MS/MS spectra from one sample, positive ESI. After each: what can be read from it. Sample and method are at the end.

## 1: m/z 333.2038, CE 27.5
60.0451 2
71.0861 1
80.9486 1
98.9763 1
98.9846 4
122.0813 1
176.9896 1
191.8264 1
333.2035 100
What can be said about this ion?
Fragments with one fitting formula: 122.0813 C4H12NO3+, 71.0861 C5H11+. No formula scored well. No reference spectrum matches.

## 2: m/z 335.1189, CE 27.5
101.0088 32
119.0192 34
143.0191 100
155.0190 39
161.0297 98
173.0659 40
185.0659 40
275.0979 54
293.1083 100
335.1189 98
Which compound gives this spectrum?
Precursor loses C2H2O to 293.1083, C2H4O2 to 275.0979, C6H10O5 to 173.0659. No formula scored well. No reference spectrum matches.

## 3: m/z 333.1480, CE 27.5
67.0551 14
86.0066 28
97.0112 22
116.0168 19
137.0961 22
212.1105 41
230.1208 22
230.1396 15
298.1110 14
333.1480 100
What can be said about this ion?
Ion C14H25N2O5S+, likely [M+H]+ of C14H24N2O5S; structure open. Class: Carboxylic acids and derivatives.
Peak formulas, by exact mass: 333.1480 C14H25N2O5S+ precursor; 298.1110 C14H20NO4S+ (H2O + NH3 lost); 230.1396 C11H20NO4+; 230.1208 C11H20NO2S+; 212.1105 C11H18NOS+; 137.0961 C9H13O+; 116.0168 C4H6NOS+; 97.0112 C5H5S+; 86.0066 C3H4NS+; 67.0551 C5H7+
Structure candidates for C14H24N2O5S [M+H]+, most likely first: O=C(O)CCCCCCCC1NC(C(=O)NCC(=O)O)CS1 (in silico), p=0.17; something else, p=0.83

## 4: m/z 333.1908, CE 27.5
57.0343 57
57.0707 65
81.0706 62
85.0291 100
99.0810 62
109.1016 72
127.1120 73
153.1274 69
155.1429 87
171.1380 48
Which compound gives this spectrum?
Ion C16H29O7+, likely [M+H]+ of C16H28O7; structure open.
Peak formulas, by exact mass: 171.1380 C10H19O2+; 155.1429 C10H19O+; 153.1274 C10H17O+; 127.1120 C8H15O+; 109.1016 C8H13+; 99.0810 C6H11O+; 85.0291 C4H5O2+; 81.0706 C6H9+; 57.0707 C4H9+; 57.0343 C3H5O+

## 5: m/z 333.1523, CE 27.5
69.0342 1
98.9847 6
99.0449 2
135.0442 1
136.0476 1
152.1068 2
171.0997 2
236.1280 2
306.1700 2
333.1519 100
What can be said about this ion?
Precursor loses C6H10O5 to 171.0997. Fragments with one fitting formula: 152.1068 C9H14NO+. No formula scored well. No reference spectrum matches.

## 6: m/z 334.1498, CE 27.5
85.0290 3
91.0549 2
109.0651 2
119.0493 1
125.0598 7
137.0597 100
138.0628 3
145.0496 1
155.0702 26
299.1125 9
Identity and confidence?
Likely 2-Hydroxy-4-(2-hydroxyethyl)phenyl-beta-D-glucopyranoside, OCCc1ccc(OC2OC(CO)C(O)C(O)C2O)c(O)c1 or a close isomer (C14H20O8, [M+NH4]+). Class: Organooxygen compounds.
Peak formulas, by exact mass: 299.1125 C14H19O7+ (H2O + NH3 lost); 155.0702 C8H11O3+; 137.0597 C8H9O2+; 125.0598 C7H9O2+
Structure candidates for C14H20O8 [M+NH4]+, most likely first: 2-Hydroxy-4-(2-hydroxyethyl)phenyl-beta-D-glucopyranoside, OCCc1ccc(OC2OC(CO)C(O)C(O)C2O)c(O)c1, p=0.11; Hydroxytyrosol 1-O-glucoside, OCC1OC(OCCc2ccc(O)c(O)c2)C(O)C(O)C1O, p=0.08; Cimidahurinine, OCCc1ccc(O)c(OC2OC(CO)C(O)C(O)C2O)c1, p=0.05; something else, p=0.76

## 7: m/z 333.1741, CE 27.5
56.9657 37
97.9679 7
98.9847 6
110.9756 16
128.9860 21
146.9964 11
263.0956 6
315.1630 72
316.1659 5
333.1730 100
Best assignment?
Reads as calcium adduct ion (CaC18H29O3+).

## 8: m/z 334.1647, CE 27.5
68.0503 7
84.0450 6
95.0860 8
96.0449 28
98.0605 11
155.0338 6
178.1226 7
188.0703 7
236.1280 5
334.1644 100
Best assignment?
Ion C18H24NO5+, likely [M+H]+ of C18H23NO5; structure open. Class: Stemona alkaloids.
Peak formulas, by exact mass: 334.1644 C18H24NO5+ precursor; 236.1280 C13H18NO3+ (C5H6O2 lost); 188.0703 C11H10NO2+; 178.1226 C11H16NO+; 155.0338 C7H7O4+; 98.0605 C5H8NO+; 96.0449 C5H6NO+; 95.0860 C7H11+; 84.0450 C4H6NO+; 68.0503 C4H6N+
Structure candidates for C18H23NO5 [M+H]+, most likely first: COC1=C(C)C(=O)OC1=C1OC2CCCN3C(=O)CCC3C2C1C, p=0.31; something else, p=0.69

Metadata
Source given for the study: Stemona japonica
Instrument: Q Exactive
Dataset: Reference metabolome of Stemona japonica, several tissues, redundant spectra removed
